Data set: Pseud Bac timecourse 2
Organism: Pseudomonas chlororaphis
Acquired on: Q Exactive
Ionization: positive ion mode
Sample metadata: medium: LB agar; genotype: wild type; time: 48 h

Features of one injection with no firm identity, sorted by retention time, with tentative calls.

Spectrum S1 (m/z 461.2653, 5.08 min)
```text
81.0702=12 C6H9+
83.0857=9 C6H11+
95.0852=11 C7H11+
98.9843=32 H4O4P+
113.1411=5
119.0854=10 C9H11+
135.1170=7 C10H15+
136.9998=83 C3H6O4P+
155.0105=100 C3H8O5P+
190.0196=6
204.8810=6
211.0369=15 C6H12O6P+
325.2738=55 C20H37O3+
380.3815=7
461.2658=63 C23H42O7P+ (precursor)
```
Ion formula probably C23H42O7P+. This ion alone may not settle the call. Confidence 0.54.

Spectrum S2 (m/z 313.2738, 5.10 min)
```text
81.0697=5 C6H9+
83.0859=4 C6H11+
85.1013=14 C6H13+
95.0856=14 C7H11+
109.1018=5 C8H13+
248.9014=14
257.2459=4
266.9119=5
313.2731=100 C19H37O3+ (precursor)
```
Likely the lipid MG 16:0 (C19H38O4, [M+H-H2O]+). Confidence 0.71.

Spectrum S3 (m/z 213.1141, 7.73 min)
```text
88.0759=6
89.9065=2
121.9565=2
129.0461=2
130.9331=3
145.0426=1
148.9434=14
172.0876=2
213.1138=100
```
Ion formula probably C12H13N4+. This ion alone may not settle the call.

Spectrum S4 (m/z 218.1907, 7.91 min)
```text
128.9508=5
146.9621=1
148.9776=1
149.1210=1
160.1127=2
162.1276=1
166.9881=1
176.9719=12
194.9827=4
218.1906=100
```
Losses from the precursor: C4H8 to 162.1276. By mass alone: 162.1276 C11H16N+, 160.1127 C11H14N+. Formula: undetermined. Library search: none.
